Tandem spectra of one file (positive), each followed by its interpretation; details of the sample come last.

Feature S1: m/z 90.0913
strong (>30%): 90.0914 [C4H12NO+ precursor] 72.0808 [C4H10N+ loss of H2O] 56.9651
medium (5-30%): 79.0179 70.0652
weak (<5%): 88.0231 70.0127
Annotation: [M+H]+ of C4H11NO; a weak lead is Dimethylethanolamine, CN(C)CCO or something close to it. Likely class: Organonitrogen compounds. Observed at 1.8 min.
Chance of each structure for C4H11NO [M+H]+: 0.49 Dimethylethanolamine, CN(C)CCO; 0.51 something else

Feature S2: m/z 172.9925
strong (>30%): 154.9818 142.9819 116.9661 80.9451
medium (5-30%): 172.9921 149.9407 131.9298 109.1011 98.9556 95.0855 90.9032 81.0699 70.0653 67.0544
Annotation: Precursor loses H2O to 154.9818, CH2O to 142.9819. No confident formula. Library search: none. Observed at 1.8 min.

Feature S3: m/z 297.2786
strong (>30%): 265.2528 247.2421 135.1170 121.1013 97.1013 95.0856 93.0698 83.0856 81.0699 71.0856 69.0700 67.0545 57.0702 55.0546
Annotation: Precursor loses CH4O to 265.2528. Low-mass fragments fit 97.1013 C7H13+, 95.0856 C7H11+, 93.0698 C7H9+, 83.0856 C6H11+, 81.0699 C6H9+, 71.0856 C5H11+, 69.0700 C5H9+, 67.0545 C5H7+, 57.0702 C4H9+, 55.0546 C4H7+. No confident formula. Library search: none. Observed at 1.8 min.

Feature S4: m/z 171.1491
strong (>30%): 171.1491 [C9H19N2O+ precursor] 116.9661 89.0709 [C3H9N2O+ loss of C6H10] 72.0444 [C3H6NO+ loss of C6H13N] 55.0545 [C4H7+]
medium (5-30%): 142.9818 140.9865 97.1012 [C7H13+ loss of C2H6N2O] 86.0965 [C5H12N+ loss of C4H7NO] 83.0855 [C6H11+ loss of C3H8N2O] 80.9451 79.0542 [C6H7+ loss of C3H12N2O] 72.0808 [C4H10N+ loss of C5H9NO] 69.0700 [C5H9+]
Annotation: Ion C9H19N2O+, likely [M+H]+ of C9H18N2O; structure open. Observed at 1.8 min.
Chance of each structure for C9H18N2O [M+H]+: 0.31 3-Cyclohexyl-1,1-dimethylurea, CN(C)C(=O)NC1CCCCC1; 0.06 [(E)-hex-2-enyl] N,N-dimethylcarbamimidate, CCCC=CCOC(=N)N(C)C; 0.63 something else

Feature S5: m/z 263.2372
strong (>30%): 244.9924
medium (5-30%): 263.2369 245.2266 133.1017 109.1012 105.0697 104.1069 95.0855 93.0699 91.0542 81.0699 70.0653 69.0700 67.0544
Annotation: Composition C18H31O+; not identified further. Observed at 1.8 min.

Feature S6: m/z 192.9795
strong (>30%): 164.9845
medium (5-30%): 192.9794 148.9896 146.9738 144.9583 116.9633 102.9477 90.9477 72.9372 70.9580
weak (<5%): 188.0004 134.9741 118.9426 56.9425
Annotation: Reads as iron adduct ion (FeC4H9O5+). Observed at 1.9 min.

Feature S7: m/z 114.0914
strong (>30%): 114.0913 [C6H12NO+ precursor]
medium (5-30%): 96.0807 [C6H10N+ loss of H2O] 79.0543 [C6H7+ loss of H2O + NH3] 72.9372 69.0700 [C5H9+ loss of CH3NO] 68.0496 [C4H6N+ loss of C2H6O]
weak (<5%): 97.0650 [C6H9O+ loss of NH3] 90.9476 86.0713 86.0601 [C4H8NO+ loss of C2H4] 72.0808 [C4H10N+ loss of C2H2O] 72.0444 [C3H6NO+ loss of C3H6] 71.0322 55.0545 [C4H7+ loss of C2H5NO]
Annotation: [M+H]+ of C6H11NO; best candidate, uncertain: Caprolactam, OC1=NCCCCC1. Observed at 1.9 min.
Chance of each structure: 0.68 Caprolactam, OC1=NCCCCC1 as [M+H]+; 0.04 Aminocaproic acid, NCCCCCC(=O)O as [M+H-H2O]+; 0.28 something else

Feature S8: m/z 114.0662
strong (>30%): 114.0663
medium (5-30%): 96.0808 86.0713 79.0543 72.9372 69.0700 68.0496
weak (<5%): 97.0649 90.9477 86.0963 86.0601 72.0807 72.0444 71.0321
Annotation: Composition C4H8N3O+; not identified further. Observed at 1.9 min.

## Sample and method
Acquired on: Q Exactive
Run type: pooled QC
Method: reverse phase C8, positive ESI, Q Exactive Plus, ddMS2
Data set: Mice GIMap Large-Intestine Positive
Repository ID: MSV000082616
